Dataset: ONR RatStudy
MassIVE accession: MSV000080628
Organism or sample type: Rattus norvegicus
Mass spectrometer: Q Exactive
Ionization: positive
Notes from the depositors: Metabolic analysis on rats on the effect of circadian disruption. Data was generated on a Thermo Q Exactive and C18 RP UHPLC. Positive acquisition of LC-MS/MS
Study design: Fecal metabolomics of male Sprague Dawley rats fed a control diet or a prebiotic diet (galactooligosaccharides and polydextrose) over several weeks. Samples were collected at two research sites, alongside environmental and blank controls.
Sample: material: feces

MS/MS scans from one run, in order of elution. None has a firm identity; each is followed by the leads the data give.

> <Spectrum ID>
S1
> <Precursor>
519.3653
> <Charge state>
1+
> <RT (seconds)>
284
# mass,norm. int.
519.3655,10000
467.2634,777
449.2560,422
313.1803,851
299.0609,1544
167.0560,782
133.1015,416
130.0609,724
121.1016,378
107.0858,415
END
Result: Best ion formula, uncertain: C31H51O6+. This scan alone may not settle the call.

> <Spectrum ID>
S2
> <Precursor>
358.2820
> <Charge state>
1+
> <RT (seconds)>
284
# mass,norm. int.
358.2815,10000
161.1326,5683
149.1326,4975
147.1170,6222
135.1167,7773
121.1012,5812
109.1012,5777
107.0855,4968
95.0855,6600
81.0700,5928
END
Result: Fragments with one fitting formula: 161.1326 C12H17+, 149.1326 C11H17+, 147.1170 C11H15+, 135.1167 C10H15+, 121.1012 C9H13+, 109.1012 C8H13+, 107.0855 C8H11+, 95.0855 C7H11+, 81.0700 C6H9+. No confident formula. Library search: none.

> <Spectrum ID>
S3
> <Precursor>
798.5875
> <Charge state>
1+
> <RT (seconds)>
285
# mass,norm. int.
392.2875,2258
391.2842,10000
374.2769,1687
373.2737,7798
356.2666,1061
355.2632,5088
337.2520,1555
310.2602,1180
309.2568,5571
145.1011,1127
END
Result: Likely 12-Ketolithocholic acid, CC(CCC(=O)O)C1CCC2C3CCC4CC(O)CCC4(C)C3CC(=O)C12C or a close isomer (C24H38O4, [2M+NH4]+). Class: Steroids and steroid derivatives. This ion alone may not settle the call.
Fragment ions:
- 391.2842: C24H39O4+
- 373.2737: C24H37O3+
- 355.2632: C24H35O2+
- 337.2520: C24H33O+
- 309.2568: C23H33+
- 145.1011: C11H13+

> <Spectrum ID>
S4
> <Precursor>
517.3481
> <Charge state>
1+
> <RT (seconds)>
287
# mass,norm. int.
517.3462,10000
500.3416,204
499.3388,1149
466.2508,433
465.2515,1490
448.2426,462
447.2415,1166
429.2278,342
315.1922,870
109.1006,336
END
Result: Best ion formula, uncertain: C29H50NaO6+.

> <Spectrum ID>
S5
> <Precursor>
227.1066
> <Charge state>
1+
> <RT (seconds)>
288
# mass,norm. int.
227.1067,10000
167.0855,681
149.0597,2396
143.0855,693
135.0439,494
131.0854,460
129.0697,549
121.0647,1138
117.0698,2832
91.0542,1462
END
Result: Tentatively Pinosylvin methyl ether, COc1cc(O)cc(C=Cc2ccccc2)c1 (C15H14O2, [M+H]+). Class: Stilbenes.
Fragment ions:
- 227.1067: C15H15O2+ precursor
- 167.0855: C13H11+ loss of C2H4O2
- 149.0597: C9H9O2+ loss of C6H6
- 143.0855: C11H11+ loss of C4H4O2
- 135.0439: C8H7O2+ loss of C7H8
- 131.0854: C10H11+ loss of C5H4O2
- 129.0697: C10H9+ loss of C5H6O2
- 121.0647: C8H9O+
- 117.0698: C9H9+
- 91.0542: C7H7+
Possible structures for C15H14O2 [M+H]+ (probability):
- Pinosylvin methyl ether, COc1cc(O)cc(C=Cc2ccccc2)c1 0.65
- C=C1C(OC)=CC(=O)C1C=Cc1ccccc1 0.04
- 5-methoxy-2-[(E)-2-phenylethenyl]phenol, COc1ccc(C=Cc2ccccc2)c(O)c1 0.03
- something else 0.28

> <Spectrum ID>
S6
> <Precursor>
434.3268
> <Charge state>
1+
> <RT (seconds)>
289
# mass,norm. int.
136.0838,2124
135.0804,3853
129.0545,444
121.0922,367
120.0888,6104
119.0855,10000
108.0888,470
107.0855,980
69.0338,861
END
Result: Composition C26H44NO4+; not identified further. This scan alone may not settle the call.
Fragment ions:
- 135.0804: C9H11O+
- 129.0545: C6H9O3+
- 119.0855: C9H11+
- 107.0855: C8H11+
- 69.0338: C4H5O+

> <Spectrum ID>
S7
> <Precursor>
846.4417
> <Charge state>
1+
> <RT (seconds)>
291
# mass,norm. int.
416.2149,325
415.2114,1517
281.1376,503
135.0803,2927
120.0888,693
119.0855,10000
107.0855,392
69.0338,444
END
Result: Best ion formula, uncertain: C48H64NO12+. This ion alone may not settle the call.
Fragment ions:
- 415.2114: C24H31O6+
- 281.1376: C15H21O5+
- 135.0803: C9H11O+
- 119.0855: C9H11+
- 69.0338: C4H5O+

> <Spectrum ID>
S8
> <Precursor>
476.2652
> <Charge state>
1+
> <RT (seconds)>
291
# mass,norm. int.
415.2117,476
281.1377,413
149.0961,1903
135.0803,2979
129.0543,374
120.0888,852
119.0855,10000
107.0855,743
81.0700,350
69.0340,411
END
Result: Fragments with one fitting formula: 119.0855 C9H11+, 107.0855 C8H11+. No confident formula. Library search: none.

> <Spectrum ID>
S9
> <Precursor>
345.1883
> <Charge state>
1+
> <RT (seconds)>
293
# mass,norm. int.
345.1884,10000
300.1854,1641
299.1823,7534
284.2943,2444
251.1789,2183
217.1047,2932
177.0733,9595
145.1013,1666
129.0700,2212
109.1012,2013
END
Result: C21H29O2S+; most likely C21H28O2S as [M+H]+. No structure assigned.
Fragment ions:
- 345.1884: C21H29O2S+ precursor
- 299.1823: C20H27S+ loss of CH2O2
- 251.1789: C19H23+ loss of C2H6O2S
- 217.1047: C14H17S+
- 177.0733: C11H13S+
- 145.1013: C11H13+
- 129.0700: C10H9+
- 109.1012: C8H13+

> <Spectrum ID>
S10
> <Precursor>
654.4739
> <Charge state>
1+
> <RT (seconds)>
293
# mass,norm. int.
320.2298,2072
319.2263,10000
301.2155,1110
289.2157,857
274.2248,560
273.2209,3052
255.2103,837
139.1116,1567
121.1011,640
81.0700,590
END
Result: Best ion formula, uncertain: C40H64NO6+.
Fragment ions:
- 319.2263: C20H31O3+
- 301.2155: C20H29O2+
- 289.2157: C19H29O2+
- 273.2209: C19H29O+
- 255.2103: C19H27+
- 139.1116: C9H15O+
- 121.1011: C9H13+
- 81.0700: C6H9+

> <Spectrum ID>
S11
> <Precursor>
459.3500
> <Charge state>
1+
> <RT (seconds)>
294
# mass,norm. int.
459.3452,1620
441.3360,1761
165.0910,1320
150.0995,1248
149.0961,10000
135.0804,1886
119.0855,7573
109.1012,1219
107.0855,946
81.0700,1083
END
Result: Best ion formula, uncertain: C29H47O4+.
Fragment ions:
- 459.3452: C29H47O4+ precursor
- 441.3360: C29H45O3+ loss of H2O
- 165.0910: C10H13O2+
- 149.0961: C10H13O+
- 135.0804: C9H11O+
- 119.0855: C9H11+
- 109.1012: C8H13+
- 107.0855: C8H11+
- 81.0700: C6H9+

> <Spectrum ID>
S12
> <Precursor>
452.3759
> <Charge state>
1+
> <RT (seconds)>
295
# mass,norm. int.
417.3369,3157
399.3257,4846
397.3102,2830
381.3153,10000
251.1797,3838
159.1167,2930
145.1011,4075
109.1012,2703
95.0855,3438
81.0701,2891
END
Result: C27H50NO4+; most likely C27H46O4 as [M+NH4]+. No structure assigned. Class: Steroids and steroid derivatives.
Fragment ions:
- 417.3369: C27H45O3+ loss of H2O + NH3
- 399.3257: C27H43O2+ loss of 2 H2O + NH3
- 381.3153: C27H41O+ loss of H9NO3
- 159.1167: C12H15+
- 145.1011: C11H13+
- 109.1012: C8H13+
- 95.0855: C7H11+
- 81.0701: C6H9+
Possible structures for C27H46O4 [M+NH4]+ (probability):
- 3alpha,7alpha,12alpha-trihydroxy-5beta-cholestan-26-al, CC(C=O)CCCC(C)C1CCC2C3C(O)CC4CC(O)CCC4(C)C3CC(O)C12C 0.12
- 5-Cholestene-3beta,7alpha,12alpha,25-tetrol, CC(CCCC(C)(C)O)C1CCC2C3C(O)C=C4CC(O)CCC4(C)C3CC(O)C12C 0.04
- CC(CCC(O)C(C)(C)O)C1CCC2C3C(O)CC4CC(=O)CCC4(C)C3CCC12C 0.03
- something else 0.81

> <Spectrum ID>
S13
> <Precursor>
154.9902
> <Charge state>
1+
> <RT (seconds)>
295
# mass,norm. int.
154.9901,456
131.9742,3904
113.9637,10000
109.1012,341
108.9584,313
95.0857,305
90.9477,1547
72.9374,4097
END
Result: Reads as inorganic or metal-containing ion.

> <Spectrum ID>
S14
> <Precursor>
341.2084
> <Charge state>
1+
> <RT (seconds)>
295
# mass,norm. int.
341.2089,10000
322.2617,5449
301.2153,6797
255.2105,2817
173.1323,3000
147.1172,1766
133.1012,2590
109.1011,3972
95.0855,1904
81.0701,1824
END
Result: C20H30NaO3+; most likely C20H30O3 as [M+Na]+. No structure assigned. This ion alone may not settle the call.
Fragment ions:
- 341.2089: C20H30NaO3+ precursor
- 255.2105: C19H27+ loss of CH3NaO3
- 173.1323: C13H17+
- 147.1172: C11H15+
- 133.1012: C10H13+
- 109.1011: C8H13+
- 95.0855: C7H11+
- 81.0701: C6H9+

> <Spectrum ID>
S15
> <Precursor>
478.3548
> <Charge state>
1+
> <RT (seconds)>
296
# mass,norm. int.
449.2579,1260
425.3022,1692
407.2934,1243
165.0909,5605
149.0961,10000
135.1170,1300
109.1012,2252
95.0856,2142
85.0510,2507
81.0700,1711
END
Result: Fragments with one fitting formula: 135.1170 C10H15+, 109.1012 C8H13+, 95.0856 C7H11+, 81.0700 C6H9+. Candidate ion formulas, none certain: C28H48NO5+, score 0.14. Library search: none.
